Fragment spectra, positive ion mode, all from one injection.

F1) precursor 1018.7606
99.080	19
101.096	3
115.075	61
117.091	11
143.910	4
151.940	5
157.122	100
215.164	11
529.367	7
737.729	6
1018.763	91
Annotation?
Low-mass fragments fit 157.122 C9H17O2+, 117.091 C6H13O2+, 115.075 C6H11O2+, 99.080 C6H11O+. tR 11.9 min.

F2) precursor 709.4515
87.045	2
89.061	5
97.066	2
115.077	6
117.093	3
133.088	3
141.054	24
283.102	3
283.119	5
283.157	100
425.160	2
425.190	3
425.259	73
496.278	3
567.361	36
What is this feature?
Ion formula probably C34H70KO12+. This ion alone may not settle the call. tR 12.0 min.

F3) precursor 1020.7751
99.080	4	C6H11O+
101.096	6	C6H13O+
115.075	16	C6H11O2+
115.083	3
115.111	32	C7H15O+
117.091	36	C6H13O2+
125.012	2
173.154	100	C10H21O2+
175.133	7	C9H19O3+
196.082	3
231.195	10	C13H27O3+
233.175	11	C12H25O4+
307.188	4
587.549	7
603.917	4
604.418	3
878.617	6
1020.773	18	C52H110NO17+ (precursor)
Which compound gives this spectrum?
Ion formula probably C52H110NO17+. tR 12.1 min.
Structure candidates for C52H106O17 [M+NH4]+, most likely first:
  0.48 CCCCOCC(C)OCC(C)OCC(C)OCC(C)OCC(C)OCC(C)OCC(C)OCC(C)OCC(C)OCC(C)OCC(C)OCC(C)OCC(C)OCC(C)OCC(C)OCC(C)O
  0.52 not listed

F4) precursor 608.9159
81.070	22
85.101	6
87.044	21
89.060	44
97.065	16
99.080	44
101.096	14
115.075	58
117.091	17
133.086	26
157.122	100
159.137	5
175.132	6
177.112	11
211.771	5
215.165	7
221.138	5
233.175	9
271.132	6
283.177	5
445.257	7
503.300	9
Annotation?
Low-mass fragments fit 157.122 C9H17O2+, 115.075 C6H11O2+, 99.080 C6H11O+, 89.060 C4H9O2+, 87.044 C4H7O2+, 85.101 C6H13+, 81.070 C6H9+. Often a marker: 89.060 (polyethylene glycol unit); isomers are possible. tR 12.1 min.

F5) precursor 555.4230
73.028	4	C3H5O2+
81.082	2
87.044	3	C4H7O2+
89.059	29
90.063	3
103.039	3	C4H7O3+
133.086	16
134.089	3
177.112	3
312.954	2
327.201	6
328.204	5
555.422	100	C30H60NaO7+ (precursor)
What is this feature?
Tentatively CCCCCCCCC=CCCCCCCCCOCCOCCOCCOCCOCCOCCO or a related isomer (C30H60O7, [M+Na]+). This ion alone may not settle the call. tR 12.2 min.

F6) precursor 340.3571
60.044	1
69.070	1
71.085	3	C5H11+
74.060	3	C3H8NO+
85.101	2
88.076	12	C4H10NO+
102.091	6	C5H12NO+
116.107	2
172.169	47	C10H22NO+
186.222	2	C12H28N+
256.263	1
340.357	100	C22H46NO+ (precursor)
What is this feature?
C22H46NO+; most likely C22H45NO as [M+H]+. No structure assigned. tR 12.3 min.
Structure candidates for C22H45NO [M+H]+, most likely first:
  0.30 N-dodecyldecanamide, CCCCCCCCCCCCNC(=O)CCCCCCCCC
  0.70 not listed

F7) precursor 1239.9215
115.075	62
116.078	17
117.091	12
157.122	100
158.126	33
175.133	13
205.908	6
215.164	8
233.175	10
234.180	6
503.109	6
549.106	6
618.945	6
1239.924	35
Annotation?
Low-mass fragments fit 157.122 C9H17O2+, 117.091 C6H13O2+, 115.075 C6H11O2+. tR 12.3 min.

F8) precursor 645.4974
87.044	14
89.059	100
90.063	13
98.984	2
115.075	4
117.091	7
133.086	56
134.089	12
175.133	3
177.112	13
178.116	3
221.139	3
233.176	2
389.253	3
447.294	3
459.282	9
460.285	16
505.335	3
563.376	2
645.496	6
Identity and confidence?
C32H70NO11+; most likely C32H66O11 as [M+NH4]+. No structure assigned. Likely class: Organooxygen compounds. The selected precursor is its M+1 isotope peak. tR 12.3 min.

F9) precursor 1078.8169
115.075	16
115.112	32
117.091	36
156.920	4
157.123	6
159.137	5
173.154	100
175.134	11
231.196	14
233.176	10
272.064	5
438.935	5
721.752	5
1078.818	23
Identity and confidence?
Low-mass fragments fit 173.154 C10H21O2+, 157.123 C9H17O2+, 117.091 C6H13O2+, 115.112 C7H15O+. tR 12.3 min.

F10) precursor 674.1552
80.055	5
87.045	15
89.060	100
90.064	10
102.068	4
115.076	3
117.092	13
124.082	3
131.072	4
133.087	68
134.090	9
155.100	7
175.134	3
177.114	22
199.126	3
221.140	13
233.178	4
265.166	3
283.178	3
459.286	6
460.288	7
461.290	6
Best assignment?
Low-mass fragments fit 89.060 C4H9O2+, 87.045 C4H7O2+. Often a marker: 89.060 (polyethylene glycol unit); isomers are possible. tR 12.4 min.

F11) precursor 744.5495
83.087	13
87.045	17
89.061	33
93.071	4	C7H9+
95.087	12
97.066	9
97.102	6
99.082	7
101.061	6
105.002	12
109.103	8
111.118	4
115.077	15
117.093	25
121.103	6
133.088	21
135.118	6
159.104	11	C11H13N+•
175.136	12	C12H17N+•
177.114	7
233.179	8
603.546	100	C36H76O4P+
Identity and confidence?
Probably PE 36:2, C41H78NO8P, as [M+H]+. tR 12.4 min.

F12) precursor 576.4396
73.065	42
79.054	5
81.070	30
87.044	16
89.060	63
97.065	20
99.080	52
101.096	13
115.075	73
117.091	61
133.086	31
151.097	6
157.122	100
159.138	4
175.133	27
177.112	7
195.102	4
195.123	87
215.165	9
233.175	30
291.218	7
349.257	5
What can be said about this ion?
Low-mass fragments fit 157.122 C9H17O2+, 117.091 C6H13O2+, 115.075 C6H11O2+, 101.096 C6H13O+, 99.080 C6H11O+, 97.065 C6H9O+, 89.060 C4H9O2+, 87.044 C4H7O2+, 81.070 C6H9+, 79.054 C6H7+, 73.065 C4H9O+. Often a marker: 89.060 (polyethylene glycol unit); isomers are possible. tR 12.4 min.

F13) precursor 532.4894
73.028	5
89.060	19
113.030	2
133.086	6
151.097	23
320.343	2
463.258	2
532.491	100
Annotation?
Low-mass fragments fit 151.097 C6H15O4+, 89.060 C4H9O2+, 73.028 C3H5O2+. Often a marker: 89.060 (polyethylene glycol unit); isomers are possible. tR 12.4 min.

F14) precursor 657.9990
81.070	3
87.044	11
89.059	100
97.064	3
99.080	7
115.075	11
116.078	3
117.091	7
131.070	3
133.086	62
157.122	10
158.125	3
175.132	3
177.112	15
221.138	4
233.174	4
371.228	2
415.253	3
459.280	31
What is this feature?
Low-mass fragments fit 89.059 C4H9O2+, 87.044 C4H7O2+. Often a marker: 89.059 (polyethylene glycol unit); isomers are possible. tR 12.4 min.

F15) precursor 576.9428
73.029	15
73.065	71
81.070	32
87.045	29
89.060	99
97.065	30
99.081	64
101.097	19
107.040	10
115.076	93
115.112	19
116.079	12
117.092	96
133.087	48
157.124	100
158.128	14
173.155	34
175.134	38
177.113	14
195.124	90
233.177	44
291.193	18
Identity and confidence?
Low-mass fragments fit 115.076 C6H11O2+, 101.097 C6H13O+, 99.081 C6H11O+, 97.065 C6H9O+, 89.060 C4H9O2+, 87.045 C4H7O2+, 81.070 C6H9+, 73.065 C4H9O+, 73.029 C3H5O2+. Often a marker: 89.060 (polyethylene glycol unit); isomers are possible. tR 12.5 min.

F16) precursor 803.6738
87.044	5	C4H7O2+
89.059	4
95.085	5	C7H11+
101.059	13	C5H9O2+
103.075	16	C5H11O2+
115.075	6	C6H11O2+
117.091	10	C6H13O2+
133.086	6
161.117	9	C8H17O3+
175.133	7	C9H19O3+
219.160	4	C11H23O4+
233.175	6	C12H25O4+
295.224	6	C16H32NaO3+
341.269	5	C20H37O4+
509.458	6	C32H61O4+
531.440	11	C32H60NaO4+
545.453	4	C33H62NaO4+
547.432	5	C32H60NaO5+
559.470	5	C34H64NaO4+
561.450	7	C33H62NaO5+
575.464	5	C34H64NaO5+
803.673	100	C48H92NaO7+ (precursor)
What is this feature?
Ion formula probably C48H92NaO7+. tR 12.6 min.

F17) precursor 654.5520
83.085	8	C6H11+
85.101	26	C6H13+
87.044	22	C4H7O2+
87.062	6
87.081	5	C5H11O+
89.060	100
97.101	10	C7H13+
99.117	5	C7H15+
102.068	6
103.039	19	C4H7O3+
103.075	12	C5H11O2+
111.117	6	C8H15+
117.091	16	C6H13O2+
124.080	5
129.091	6	C7H13O2+
133.086	44
175.133	6	C9H19O3+
177.112	13
271.264	18	C17H35O2+
283.176	5	C12H27O7+
329.307	14	C23H39N+•
637.506	5
Which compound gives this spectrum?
C35H76NO9+; most likely C35H72O9 as [M+NH4]+. No structure assigned. Likely class: Organooxygen compounds. tR 12.7 min.
Structure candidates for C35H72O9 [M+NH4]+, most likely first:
  0.18 CCCCCCCCCCCCCCCOCCOCCOCCOCCOCCOCCOCCOCCOCCCC
  0.82 not listed

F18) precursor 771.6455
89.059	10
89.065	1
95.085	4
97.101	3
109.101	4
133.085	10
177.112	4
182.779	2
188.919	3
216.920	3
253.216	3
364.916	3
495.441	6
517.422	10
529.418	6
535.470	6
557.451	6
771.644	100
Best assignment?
Low-mass fragments fit 109.101 C8H13+, 97.101 C7H13+, 95.085 C7H11+, 89.059 C4H9O2+. Often a marker: 89.059 (polyethylene glycol unit); isomers are possible. tR 12.7 min.

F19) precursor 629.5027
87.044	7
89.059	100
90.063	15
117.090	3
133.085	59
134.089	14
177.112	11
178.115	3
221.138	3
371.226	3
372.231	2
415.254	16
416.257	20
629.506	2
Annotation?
Ion formula probably C32H70NO10+. The selected precursor is its M+1 isotope peak. tR 12.8 min.

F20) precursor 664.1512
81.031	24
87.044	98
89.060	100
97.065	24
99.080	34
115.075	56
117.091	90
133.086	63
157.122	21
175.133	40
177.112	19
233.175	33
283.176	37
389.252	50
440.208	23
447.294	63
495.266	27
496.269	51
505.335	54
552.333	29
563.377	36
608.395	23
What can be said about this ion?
Low-mass fragments fit 157.122 C9H17O2+, 117.091 C6H13O2+, 115.075 C6H11O2+, 99.080 C6H11O+, 97.065 C6H9O+, 89.060 C4H9O2+, 87.044 C4H7O2+. Often a marker: 89.060 (polyethylene glycol unit); isomers are possible. Candidate ion formulas, none certain: C29H30NO17+ 0.26. tR 12.8 min.

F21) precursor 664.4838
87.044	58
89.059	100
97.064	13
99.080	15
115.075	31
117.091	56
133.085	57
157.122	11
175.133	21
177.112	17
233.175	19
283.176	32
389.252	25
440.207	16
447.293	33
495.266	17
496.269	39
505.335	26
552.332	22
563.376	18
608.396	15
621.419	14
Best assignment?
Low-mass fragments fit 89.059 C4H9O2+, 87.044 C4H7O2+. Often a marker: 89.059 (polyethylene glycol unit); isomers are possible. tR 12.9 min.

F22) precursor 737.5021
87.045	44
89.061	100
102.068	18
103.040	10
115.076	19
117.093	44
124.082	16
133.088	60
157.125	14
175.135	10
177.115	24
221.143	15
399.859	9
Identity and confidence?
Ion formula C36H74NaO13+; adduct and structure open. This ion alone may not settle the call. tR 12.9 min.

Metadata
Organism: Burkholderia
Acquired on: Orbitrap ID-X
Preparation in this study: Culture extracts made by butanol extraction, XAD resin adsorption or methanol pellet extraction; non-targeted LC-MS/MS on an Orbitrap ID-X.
This injection: method: Orbitrap ID-X LC-MS/MS; extract: XAD resin; medium: M20
Project: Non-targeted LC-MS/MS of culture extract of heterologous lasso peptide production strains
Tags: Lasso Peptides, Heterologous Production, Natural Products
